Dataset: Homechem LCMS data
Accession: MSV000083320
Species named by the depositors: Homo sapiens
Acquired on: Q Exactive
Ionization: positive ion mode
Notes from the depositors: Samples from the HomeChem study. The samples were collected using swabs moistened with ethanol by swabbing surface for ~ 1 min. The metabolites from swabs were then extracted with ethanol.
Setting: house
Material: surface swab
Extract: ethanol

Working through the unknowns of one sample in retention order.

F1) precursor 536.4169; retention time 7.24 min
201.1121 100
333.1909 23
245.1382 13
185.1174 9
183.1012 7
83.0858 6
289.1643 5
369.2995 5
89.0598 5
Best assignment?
Tentative formulas, best first: C28H58NO8+ (78% of fragment height). By mass alone: 83.0858 C6H11+.

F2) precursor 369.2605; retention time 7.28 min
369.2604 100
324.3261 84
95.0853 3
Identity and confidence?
Best ion formula, uncertain: C19H38NaO5+. Another ion of the same compound would help confirm this.

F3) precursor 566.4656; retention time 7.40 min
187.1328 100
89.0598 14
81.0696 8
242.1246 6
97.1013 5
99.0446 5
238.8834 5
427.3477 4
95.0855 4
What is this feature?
By mass alone: 99.0446 C5H7O2+, 97.1013 C7H13+, 89.0598 C4H9O2+, 81.0696 C6H9+.

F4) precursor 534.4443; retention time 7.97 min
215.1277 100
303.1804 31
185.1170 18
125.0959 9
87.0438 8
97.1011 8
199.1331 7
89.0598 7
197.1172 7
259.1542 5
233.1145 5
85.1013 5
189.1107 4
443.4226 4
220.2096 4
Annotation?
By mass alone: 125.0959 C8H13O+, 97.1011 C7H13+, 89.0598 C4H9O2+, 87.0438 C4H7O2+.

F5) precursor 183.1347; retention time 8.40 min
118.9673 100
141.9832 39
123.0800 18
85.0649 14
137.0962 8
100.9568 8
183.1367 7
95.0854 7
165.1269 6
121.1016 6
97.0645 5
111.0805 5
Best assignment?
By mass alone: 137.0962 C9H13O+, 123.0800 C8H11O+.

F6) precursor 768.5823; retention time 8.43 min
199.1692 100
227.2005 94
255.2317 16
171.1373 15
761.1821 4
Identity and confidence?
[M+NH4]+ of C40H78O12; probably CCCCCCCCCCCC(=O)OCCOCCOCCOCCOCCOCCOCCOCCOCCOC(=O)CCCCCCCCC or a near isomer. Likely class: Glycerolipids. (p = 0.79).
Ranked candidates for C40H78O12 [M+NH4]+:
- CCCCCCCCCCCC(=O)OCCOCCOCCOCCOCCOCCOCCOCCOCCOC(=O)CCCCCCCCC: 0.79
- other: 0.21

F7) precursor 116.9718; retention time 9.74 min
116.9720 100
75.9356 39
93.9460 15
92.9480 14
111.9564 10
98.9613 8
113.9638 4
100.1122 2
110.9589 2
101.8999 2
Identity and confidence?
Reads as inorganic or metal-containing ion. (p = 0.80)
